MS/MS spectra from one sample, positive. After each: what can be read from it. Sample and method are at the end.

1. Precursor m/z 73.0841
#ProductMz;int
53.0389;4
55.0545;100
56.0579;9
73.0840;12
The ion is C4H10N+. The selected precursor is its M+1 isotope peak. Retention time: 8.2 min.

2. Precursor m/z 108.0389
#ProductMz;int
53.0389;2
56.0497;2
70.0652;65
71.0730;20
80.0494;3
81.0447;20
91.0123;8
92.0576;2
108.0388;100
Mass differences fit NH3 to 91.0123. Formula: undetermined. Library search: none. Retention time: 8.1 min.

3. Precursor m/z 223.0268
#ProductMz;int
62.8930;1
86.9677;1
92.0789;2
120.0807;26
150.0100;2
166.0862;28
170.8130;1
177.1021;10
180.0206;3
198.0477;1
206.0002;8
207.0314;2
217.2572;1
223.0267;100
Mass differences fit NH3 to 206.0002, HNCO to 180.0206. Formula: undetermined. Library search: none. Retention time: 8.2 min.

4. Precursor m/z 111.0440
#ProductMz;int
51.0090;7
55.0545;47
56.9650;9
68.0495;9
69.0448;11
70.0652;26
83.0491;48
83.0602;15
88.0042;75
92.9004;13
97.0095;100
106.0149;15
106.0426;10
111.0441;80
Mass differences fit CO to 83.0491. By mass alone: 83.0491 C5H7O+, 69.0448 C3H5N2+, 55.0545 C4H7+. Formula: undetermined. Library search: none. Retention time: 8.1 min.

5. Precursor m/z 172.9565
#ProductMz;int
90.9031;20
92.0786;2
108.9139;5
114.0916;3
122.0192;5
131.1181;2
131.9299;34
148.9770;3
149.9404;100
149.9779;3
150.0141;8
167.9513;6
Likely inorganic or metal-containing ion. Retention time: 8.2 min.

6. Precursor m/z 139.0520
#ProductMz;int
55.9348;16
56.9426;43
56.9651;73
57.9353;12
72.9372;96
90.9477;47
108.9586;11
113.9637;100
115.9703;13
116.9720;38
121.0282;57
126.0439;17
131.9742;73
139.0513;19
Likely inorganic or metal-containing ion. Retention time: 8.1 min.

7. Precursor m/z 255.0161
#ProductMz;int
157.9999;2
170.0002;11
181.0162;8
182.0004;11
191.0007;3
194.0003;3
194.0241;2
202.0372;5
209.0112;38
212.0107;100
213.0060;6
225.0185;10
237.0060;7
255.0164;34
Mass differences fit HNCO to 212.0107, CH2O2 to 209.0112. Main product ions: 212.0107 C9H7ClNO3+, 209.0112 C9H6ClN2O2+, 182.0004 C8H5ClNO2+. C10H8ClN2O4+; most likely C10H7ClN2O4 as [M+H]+. No structure assigned. Retention time: 8.1 min.

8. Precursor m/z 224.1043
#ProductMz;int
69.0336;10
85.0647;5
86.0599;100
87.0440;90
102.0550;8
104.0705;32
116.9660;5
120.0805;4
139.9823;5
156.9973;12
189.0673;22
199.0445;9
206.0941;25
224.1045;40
Mass differences fit H2O to 206.0941, H2O + NH3 to 189.0673. Ion formula probably C10H19KNO2+. Another ion of the same compound would help confirm this. Retention time: 8.2 min.

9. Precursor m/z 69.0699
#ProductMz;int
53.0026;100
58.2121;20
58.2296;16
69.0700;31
Ion formula probably C5H9+. This scan alone may not settle the call. Retention time: 8.1 min.

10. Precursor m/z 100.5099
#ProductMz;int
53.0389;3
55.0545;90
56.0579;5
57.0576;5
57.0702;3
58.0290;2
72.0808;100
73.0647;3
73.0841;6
Formula: undetermined. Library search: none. Retention time: 8.2 min.

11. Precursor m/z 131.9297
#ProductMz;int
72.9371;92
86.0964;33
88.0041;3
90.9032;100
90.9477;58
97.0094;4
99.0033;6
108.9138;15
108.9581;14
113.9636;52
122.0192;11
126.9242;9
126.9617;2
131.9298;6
Likely inorganic or metal-containing ion. Retention time: 8.1 min.

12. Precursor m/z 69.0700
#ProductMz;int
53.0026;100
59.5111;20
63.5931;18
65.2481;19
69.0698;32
Ion formula probably C5H9+. This scan alone may not settle the call. Retention time: 8.2 min.

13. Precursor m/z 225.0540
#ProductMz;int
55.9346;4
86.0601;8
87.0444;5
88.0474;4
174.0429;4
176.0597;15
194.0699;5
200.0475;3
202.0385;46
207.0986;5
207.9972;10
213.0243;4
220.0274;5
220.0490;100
Probably not a sample metabolite as such: calcium adduct ion, CaC8H13N2O3+. Retention time: 8.2 min.

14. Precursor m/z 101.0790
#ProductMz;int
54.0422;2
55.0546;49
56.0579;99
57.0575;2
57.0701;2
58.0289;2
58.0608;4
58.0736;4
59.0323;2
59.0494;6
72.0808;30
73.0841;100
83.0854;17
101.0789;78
Mass differences fit CO to 73.0841, CH3NO to 56.0579. The ion is C5H10NO+. The selected precursor is its M+1 isotope peak. Retention time: 8.2 min.

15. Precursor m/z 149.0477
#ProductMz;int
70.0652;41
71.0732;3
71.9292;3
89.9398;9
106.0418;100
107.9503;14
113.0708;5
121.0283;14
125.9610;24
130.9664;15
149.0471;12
Mass differences fit HNCO to 106.0418. By mass alone: 70.0652 C4H8N+. Possible markers: 70.0652 (proline immonium). Formula: undetermined. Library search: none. Retention time: 8.0 min.

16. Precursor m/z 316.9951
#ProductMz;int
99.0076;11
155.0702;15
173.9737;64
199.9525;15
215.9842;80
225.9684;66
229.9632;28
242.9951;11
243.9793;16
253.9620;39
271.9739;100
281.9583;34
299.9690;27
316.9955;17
Likely inorganic or metal-containing ion. Retention time: 8.1 min.

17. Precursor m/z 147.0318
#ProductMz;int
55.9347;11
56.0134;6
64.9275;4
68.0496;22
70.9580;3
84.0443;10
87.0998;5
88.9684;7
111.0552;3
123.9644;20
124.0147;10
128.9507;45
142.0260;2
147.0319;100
By mass alone: 111.0552 C5H7N2O+, 84.0443 C4H6NO+, 68.0496 C4H6N+, 56.0134 C2H2NO+. Possible markers: 84.0443 (glutamate or glutamine fragment). Formula: undetermined. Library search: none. Retention time: 8.2 min.

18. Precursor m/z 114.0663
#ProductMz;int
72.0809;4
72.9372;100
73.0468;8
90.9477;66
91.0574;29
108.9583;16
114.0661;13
Ion formula probably C4H8N3O+. This spectrum alone may not be enough to confirm it. Much of the strong signal is not assigned to this ion. Retention time: 8.1 min.

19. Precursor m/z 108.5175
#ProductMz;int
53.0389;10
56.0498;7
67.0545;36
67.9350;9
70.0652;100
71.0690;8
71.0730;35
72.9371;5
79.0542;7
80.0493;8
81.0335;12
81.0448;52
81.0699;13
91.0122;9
Formula: undetermined. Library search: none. Retention time: 8.1 min.

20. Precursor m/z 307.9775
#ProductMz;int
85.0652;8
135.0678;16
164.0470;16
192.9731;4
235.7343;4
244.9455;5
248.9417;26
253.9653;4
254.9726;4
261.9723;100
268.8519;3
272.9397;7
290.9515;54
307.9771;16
Likely metal adduct ion. Retention time: 8.1 min.

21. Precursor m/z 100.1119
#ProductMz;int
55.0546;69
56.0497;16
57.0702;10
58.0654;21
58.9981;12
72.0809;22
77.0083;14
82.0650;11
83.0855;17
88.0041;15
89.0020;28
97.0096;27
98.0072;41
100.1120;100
Mass differences fit NH3 to 83.0855, C2H4 to 72.0809, C3H6 to 58.0654, C2H7N to 55.0546. C6H14N+; most likely C6H13N as [M+H]+. No structure assigned. Retention time: 8.0 min.

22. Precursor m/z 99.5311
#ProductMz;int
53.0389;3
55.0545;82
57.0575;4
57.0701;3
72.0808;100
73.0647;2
Formula: undetermined. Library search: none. Retention time: 8.2 min.

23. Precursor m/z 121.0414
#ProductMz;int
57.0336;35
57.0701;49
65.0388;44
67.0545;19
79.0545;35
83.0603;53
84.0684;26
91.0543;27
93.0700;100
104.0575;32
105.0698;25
By mass alone: 65.0388 C5H5+, 57.0701 C4H9+, 57.0336 C3H5O+. Formula: undetermined. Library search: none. Retention time: 8.2 min.

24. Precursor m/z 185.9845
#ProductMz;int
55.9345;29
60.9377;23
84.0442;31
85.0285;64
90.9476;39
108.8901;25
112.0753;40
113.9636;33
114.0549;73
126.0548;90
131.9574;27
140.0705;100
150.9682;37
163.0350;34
Formula: undetermined. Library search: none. Retention time: 8.2 min.

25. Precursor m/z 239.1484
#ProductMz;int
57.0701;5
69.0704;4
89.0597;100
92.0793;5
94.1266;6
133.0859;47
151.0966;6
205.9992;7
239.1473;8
[M+H]+ of C10H22O6, probably pentaethylene glycol, OCCOCCOCCOCCOCCO. Likely class: Organooxygen compounds. Retention time: 8.2 min.
Possible structures for C10H22O6 [M+H]+ (probability): 88% pentaethylene glycol, OCCOCCOCCOCCOCCO | 12% none of these

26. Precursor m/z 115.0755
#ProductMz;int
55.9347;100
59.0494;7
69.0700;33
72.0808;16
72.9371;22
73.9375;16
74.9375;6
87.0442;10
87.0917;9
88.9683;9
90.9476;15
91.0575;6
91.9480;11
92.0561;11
Mass differences fit CH2O2 to 69.0700. C6H11O2+; most likely C6H10O2 as [M+H]+. No structure assigned. Much of the strong signal is not assigned to this ion. Retention time: 8.2 min.

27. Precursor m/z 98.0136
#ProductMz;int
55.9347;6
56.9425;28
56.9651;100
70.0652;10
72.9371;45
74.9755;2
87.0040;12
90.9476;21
Likely inorganic or metal-containing ion. Retention time: 8.1 min.

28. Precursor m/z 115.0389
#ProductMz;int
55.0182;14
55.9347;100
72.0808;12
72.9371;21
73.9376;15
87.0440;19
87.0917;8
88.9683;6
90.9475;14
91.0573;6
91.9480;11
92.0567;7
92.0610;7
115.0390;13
Mass differences fit CO to 87.0440, C2H4O2 to 55.0182. The ion is C5H7O3+. This scan alone may not settle the call. Much of the strong signal is not assigned to this ion. Retention time: 8.0 min.

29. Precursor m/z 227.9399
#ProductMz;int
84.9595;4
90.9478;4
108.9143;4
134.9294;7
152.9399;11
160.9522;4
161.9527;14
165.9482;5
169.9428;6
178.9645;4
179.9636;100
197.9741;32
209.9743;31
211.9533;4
Likely inorganic or metal-containing ion. Retention time: 8.1 min.

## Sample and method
Organism or sample type: Homo sapiens
Preparation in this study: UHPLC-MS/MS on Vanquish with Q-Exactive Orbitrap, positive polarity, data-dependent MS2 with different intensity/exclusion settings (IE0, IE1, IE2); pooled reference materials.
Run details: material: serum; method: LC-MS/MS positive, data-dependent MS2 setting IE1
Project: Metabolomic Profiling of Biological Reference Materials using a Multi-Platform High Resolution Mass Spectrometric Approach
